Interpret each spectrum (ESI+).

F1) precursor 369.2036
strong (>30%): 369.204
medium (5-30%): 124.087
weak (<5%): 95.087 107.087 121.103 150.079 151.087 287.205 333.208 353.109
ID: Ion formula C21H30NaO4+; adduct and structure open. This scan alone may not settle the call. It comes off at 267 s.

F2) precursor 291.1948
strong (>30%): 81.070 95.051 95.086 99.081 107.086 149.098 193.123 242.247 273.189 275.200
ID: Fragments with one fitting formula: 107.086 C8H11+, 99.081 C6H11O+, 95.086 C7H11+, 81.070 C6H9+. It comes off at 268 s.

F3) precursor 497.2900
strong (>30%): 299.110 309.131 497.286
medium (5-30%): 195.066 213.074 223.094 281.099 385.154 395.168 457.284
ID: Not annotated. It comes off at 270 s.

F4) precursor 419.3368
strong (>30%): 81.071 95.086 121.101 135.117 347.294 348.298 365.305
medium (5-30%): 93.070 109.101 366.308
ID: Mass differences fit 3 H2O to 365.305. Fragments with one fitting formula: 135.117 C10H15+, 109.101 C8H13+, 95.086 C7H11+, 93.070 C7H9+, 81.071 C6H9+. Ranked ion formulas (unconfirmed): C23H47O6+ (72% of fragment height). It comes off at 270 s.

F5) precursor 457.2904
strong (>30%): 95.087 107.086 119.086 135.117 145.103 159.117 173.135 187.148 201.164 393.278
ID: Fragments with one fitting formula: 159.117 C12H15+, 135.117 C10H15+, 119.086 C9H11+, 107.086 C8H11+. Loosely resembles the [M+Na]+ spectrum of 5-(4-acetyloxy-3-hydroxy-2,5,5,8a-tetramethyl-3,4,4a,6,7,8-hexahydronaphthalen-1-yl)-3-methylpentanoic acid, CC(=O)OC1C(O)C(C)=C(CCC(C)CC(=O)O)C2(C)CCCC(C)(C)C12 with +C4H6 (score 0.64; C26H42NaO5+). It comes off at 270 s.

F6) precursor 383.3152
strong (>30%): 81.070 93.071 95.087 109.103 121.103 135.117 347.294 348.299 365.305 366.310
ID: Best ion formula, uncertain: C23H43O4+. This ion alone may not settle the call. It comes off at 271 s.

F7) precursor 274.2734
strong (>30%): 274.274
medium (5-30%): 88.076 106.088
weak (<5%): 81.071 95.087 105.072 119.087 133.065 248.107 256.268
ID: Ion formula C16H36NO2+; adduct and structure open. This scan alone may not settle the call. It comes off at 271 s.

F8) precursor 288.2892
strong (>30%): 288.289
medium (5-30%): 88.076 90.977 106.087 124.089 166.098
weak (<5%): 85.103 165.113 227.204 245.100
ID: Best ion formula, uncertain: C17H38NO2+. Confidence 0.84. It comes off at 272 s.
Peaks:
- 88.076: C4H10NO+
- 106.087: C4H12NO2+
- 288.289: precursor
Chance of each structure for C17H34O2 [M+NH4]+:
- 0.30 FA 17:0, CCCCCCCCCCCCCCCCC(=O)O
- 0.22 Methyl hexadecanoate, CCCCCCCCCCCCCCCC(=O)OC
- 0.48 not listed

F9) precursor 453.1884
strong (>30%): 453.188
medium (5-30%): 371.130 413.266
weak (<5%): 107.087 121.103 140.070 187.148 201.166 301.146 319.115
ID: No confident match or formula. It comes off at 273 s.

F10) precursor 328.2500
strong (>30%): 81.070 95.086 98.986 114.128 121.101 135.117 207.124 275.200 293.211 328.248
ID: Ion formula C18H34NO4+; adduct and structure open. This scan alone may not settle the call. Confidence 0.91. It comes off at 274 s.
Peaks:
- 81.070: C6H9+
- 95.086: C7H11+
- 114.128: C7H16N+
- 135.117: C10H15+
- 275.200: C18H27O2+ (loss of 2 H2O + NH3)
- 293.211: C18H29O3+ (loss of H2O + NH3)
- 328.248: precursor

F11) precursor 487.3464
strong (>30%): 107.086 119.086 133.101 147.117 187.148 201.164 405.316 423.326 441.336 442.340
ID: Fragments with one fitting formula: 147.117 C11H15+, 133.101 C10H13+, 119.086 C9H11+, 107.086 C8H11+. It comes off at 275 s.

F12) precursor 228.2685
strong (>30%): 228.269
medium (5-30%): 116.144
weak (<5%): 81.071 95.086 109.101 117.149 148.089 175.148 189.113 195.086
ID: Ion formula C15H34N+; adduct and structure open. Class: Organonitrogen compounds. This scan alone may not settle the call. Confidence 0.95. It comes off at 276 s.
Peaks:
- 116.144: C7H18N+
- 228.269: precursor

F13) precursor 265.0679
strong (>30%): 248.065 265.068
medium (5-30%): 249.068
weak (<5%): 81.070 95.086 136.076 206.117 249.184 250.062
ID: Ranked ion formulas (unconfirmed): C9H17N2O3S2+ (68% of fragment height); C17H13OS+ (58% of fragment height). Top candidate: [M+H]+ of C9H16N2O3S2. It comes off at 277 s.

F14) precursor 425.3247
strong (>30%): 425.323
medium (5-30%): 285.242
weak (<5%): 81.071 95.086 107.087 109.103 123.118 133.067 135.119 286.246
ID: Best ion formula, uncertain: C23H46NaO5+. This ion alone may not settle the call. Confidence 0.73. It comes off at 281 s.
Peaks:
- 81.071: C6H9+
- 95.086: C7H11+
- 285.242: C17H33O3+
- 425.323: precursor

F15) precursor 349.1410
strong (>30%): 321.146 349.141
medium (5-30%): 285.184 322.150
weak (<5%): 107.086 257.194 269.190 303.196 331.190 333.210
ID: Best ion formula, uncertain: C20H22NaO4+. Confidence 0.53. It comes off at 282 s.
Peaks:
- 107.086: C8H11+
- 321.146: C19H22NaO3+ (loss of CO)
- 349.141: precursor

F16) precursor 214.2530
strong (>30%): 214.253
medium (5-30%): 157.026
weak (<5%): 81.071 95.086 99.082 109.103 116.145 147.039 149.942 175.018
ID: Best ion formula, uncertain: C14H32N+. It comes off at 284 s.

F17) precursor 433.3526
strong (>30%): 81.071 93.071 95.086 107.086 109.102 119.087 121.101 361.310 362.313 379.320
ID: C24H49O6+; most likely C24H48O6 as [M+H]+. No structure assigned. Confidence 0.72. It comes off at 284 s.
Peaks:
- 81.071: C6H9+
- 95.086: C7H11+
- 107.086: C8H11+
- 109.102: C8H13+
- 361.310: C24H41O2+ (loss of H8O4)
- 379.320: C24H43O3+ (loss of 3 H2O)
Chance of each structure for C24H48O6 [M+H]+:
- 0.06 CCCCCCCC(O)C(O)CCC(O)C(O)CCCCCCCCCCC(=O)O (in silico)
- 0.04 Tetrasclerol F, CCCCCCCCCC(O)C(O)CCC(O)C(O)CCCCCCCCC(=O)O
- 0.90 not listed

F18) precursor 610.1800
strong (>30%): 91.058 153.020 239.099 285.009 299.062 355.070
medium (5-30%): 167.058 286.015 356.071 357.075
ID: Likely siloxane background ion. Confidence 0.95. It comes off at 284 s.

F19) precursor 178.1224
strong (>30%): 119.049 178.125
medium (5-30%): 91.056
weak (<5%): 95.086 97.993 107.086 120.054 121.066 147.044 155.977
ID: Mass differences fit C3H9N to 119.049. Fragments with one fitting formula: 107.086 C8H11+, 95.086 C7H11+. It comes off at 287 s.

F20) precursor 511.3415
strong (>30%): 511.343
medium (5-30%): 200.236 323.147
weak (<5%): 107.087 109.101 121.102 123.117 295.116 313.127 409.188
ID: Fragments with one fitting formula: 123.117 C9H15+, 109.101 C8H13+, 107.087 C8H11+. It comes off at 288 s.

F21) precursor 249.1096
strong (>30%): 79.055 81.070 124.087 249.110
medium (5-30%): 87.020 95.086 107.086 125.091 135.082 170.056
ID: Fragments with one fitting formula: 170.056 C6H8N3O3+, 107.086 C8H11+, 95.086 C7H11+, 81.070 C6H9+, 79.055 C6H7+. Ranked ion formulas (unconfirmed): C10H13N6O2+ (56% of fragment height). It comes off at 289 s.

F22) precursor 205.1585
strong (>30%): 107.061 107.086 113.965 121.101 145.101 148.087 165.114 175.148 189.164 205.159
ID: Ion formula C14H21O+; adduct and structure open. It comes off at 290 s.

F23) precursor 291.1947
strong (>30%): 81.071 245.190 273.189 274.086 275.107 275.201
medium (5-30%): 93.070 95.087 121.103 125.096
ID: Mass differences fit CH2O2 to 245.190. Fragments with one fitting formula: 93.070 C7H9+, 81.071 C6H9+. It comes off at 293 s.

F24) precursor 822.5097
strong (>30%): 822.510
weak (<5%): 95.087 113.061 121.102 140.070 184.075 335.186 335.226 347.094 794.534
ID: Fragments with one fitting formula: 95.087 C7H11+. It comes off at 295 s.

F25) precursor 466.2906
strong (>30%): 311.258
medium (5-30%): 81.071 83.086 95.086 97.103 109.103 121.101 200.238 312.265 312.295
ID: Best ion formula, uncertain: C22H45NO7P+. This scan alone may not settle the call. Confidence 0.74. It comes off at 295 s.
Peaks:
- 81.071: C6H9+
- 83.086: C6H11+
- 95.086: C7H11+
- 200.238: C13H30N+
- 311.258: C19H35O3+

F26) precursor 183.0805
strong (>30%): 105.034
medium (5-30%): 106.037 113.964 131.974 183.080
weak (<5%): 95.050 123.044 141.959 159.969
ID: Tentatively Benzophenone, O=C(c1ccccc1)c1ccccc1 or a related isomer (C13H10O, [M+H]+). Confidence 0.69. It comes off at 295 s.
Peaks:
- 95.050: C6H7O+ (loss of C7H4)
- 105.034: C7H5O+ (loss of C6H6)
- 183.080: precursor
Chance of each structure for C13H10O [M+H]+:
- 0.48 Benzophenone, O=C(c1ccccc1)c1ccccc1
- 0.52 not listed

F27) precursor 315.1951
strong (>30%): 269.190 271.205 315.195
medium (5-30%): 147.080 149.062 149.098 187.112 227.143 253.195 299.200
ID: C20H27O3+; most likely C20H26O3 as [M+H]+. No structure assigned. Class: Prenol lipids. Confidence 0.70. It comes off at 296 s.
Peaks:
- 147.080: C10H11O+
- 187.112: C13H15O+
- 227.143: C16H19O+ (loss of C4H8O2)
- 253.195: C19H25+ (loss of CH2O3)
- 269.190: C19H25O+ (loss of CH2O2)
- 271.205: C19H27O+ (loss of CO2)
- 315.195: precursor

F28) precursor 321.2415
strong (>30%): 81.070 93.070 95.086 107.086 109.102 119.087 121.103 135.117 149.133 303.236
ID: Fragments with one fitting formula: 149.133 C11H17+, 135.117 C10H15+, 109.102 C8H13+, 107.086 C8H11+, 95.086 C7H11+, 93.070 C7H9+, 81.070 C6H9+. It comes off at 297 s.

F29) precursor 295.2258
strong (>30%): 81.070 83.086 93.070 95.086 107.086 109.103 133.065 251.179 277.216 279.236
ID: Mass differences fit H2O to 277.216. Ranked ion formulas (unconfirmed): C18H31O3+ (54% of fragment height). Assuming C18H31O3+: assigned ions: 277.216 C18H29O2+, 133.065 C9H9O+, 107.086 C8H11+, 95.086 C7H11+, 93.070 C7H9+, 83.086 C6H11+, 81.070 C6H9+. It comes off at 299 s.

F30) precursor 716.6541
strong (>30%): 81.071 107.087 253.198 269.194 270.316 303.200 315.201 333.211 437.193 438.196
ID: Unassigned. It comes off at 299 s.

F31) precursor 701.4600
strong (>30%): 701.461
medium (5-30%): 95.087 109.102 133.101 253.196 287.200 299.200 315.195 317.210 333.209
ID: Fragments with one fitting formula: 133.101 C10H13+, 109.102 C8H13+, 95.087 C7H11+. Ranked ion formulas (unconfirmed): C43H59F2N4O2+ (100% of fragment height). It comes off at 303 s.

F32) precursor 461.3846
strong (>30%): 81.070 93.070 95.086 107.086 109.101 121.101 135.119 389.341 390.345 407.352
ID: C26H53O6+; most likely C26H52O6 as [M+H]+. No structure assigned. Confidence 0.90. It comes off at 304 s.
Peaks:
- 81.070: C6H9+
- 93.070: C7H9+
- 95.086: C7H11+
- 107.086: C8H11+
- 109.101: C8H13+
- 389.341: C26H45O2+ (loss of H8O4)
- 407.352: C26H47O3+ (loss of 3 H2O)
Chance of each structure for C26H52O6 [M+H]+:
- 0.11 2,16,17,21-tetrahydroxyhexacosanoic acid, CCCCCC(O)CCCC(O)C(O)CCCCCCCCCCCCCC(O)C(=O)O
- 0.03 [1,2,2,3,3-pentakis(hydroxymethyl)cycloicosyl]methanol, OCC1(CO)CCCCCCCCCCCCCCCCCC(CO)(CO)C1(CO)CO
- 0.86 not listed

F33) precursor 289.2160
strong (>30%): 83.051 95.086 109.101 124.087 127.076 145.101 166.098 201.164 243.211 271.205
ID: Mass differences fit H2O to 271.205, CH2O2 to 243.211. Ranked ion formulas (unconfirmed): C19H29O2+ (61% of fragment height). Assuming C19H29O2+: fragment formulas: 271.205 C19H27O+, 243.211 C18H27+, 201.164 C15H21+, 145.101 C11H13+, 127.076 C7H11O2+, 109.101 C8H13+, 95.086 C7H11+. It comes off at 305 s.

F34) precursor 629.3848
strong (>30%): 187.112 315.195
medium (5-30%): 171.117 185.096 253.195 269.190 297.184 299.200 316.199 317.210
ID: Best ion formula, uncertain: C40H53O6+. Confidence 0.81. It comes off at 307 s.
Peaks:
- 171.117: C13H15+
- 185.096: C13H13O+
- 187.112: C13H15O+
- 253.195: C19H25+
- 269.190: C19H25O+
- 297.184: C20H25O2+
- 299.200: C20H27O2+
- 315.195: C20H27O3+
- 317.210: C20H29O3+

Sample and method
Source given for the study: Homo sapiens
MS platform: Q Exactive
Preparation in this study: Soil swab extracts analysed by LC-MS/MS on a Q Exactive; injection blanks and an extraction blank included.
Treatment: corpse decomposition
Health: pre rupture
Time: 2 days since placement
Material: soil beneath corpse left hip
Setting: pine forest
Title: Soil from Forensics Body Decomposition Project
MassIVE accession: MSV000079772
